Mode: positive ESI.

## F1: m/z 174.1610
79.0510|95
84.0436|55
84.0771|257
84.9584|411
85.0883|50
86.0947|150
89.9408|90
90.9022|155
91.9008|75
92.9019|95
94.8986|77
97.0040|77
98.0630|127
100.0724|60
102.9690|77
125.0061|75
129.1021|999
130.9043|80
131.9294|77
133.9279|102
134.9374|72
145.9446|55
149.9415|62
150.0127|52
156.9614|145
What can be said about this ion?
Best ion formula, uncertain: C8H20N3O+. Some main peaks are unassigned, so the spectrum may be mixed. RT 109 s.

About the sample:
MS platform: maXis
This injection: run type: standard; material: synthetic conjugated bile acid mixture (bile acids CA, CDCA, DCA, HDCA, UDCA, muricholic acids with amino acids); method: maXis Q-ToF LC-MS/MS
Title: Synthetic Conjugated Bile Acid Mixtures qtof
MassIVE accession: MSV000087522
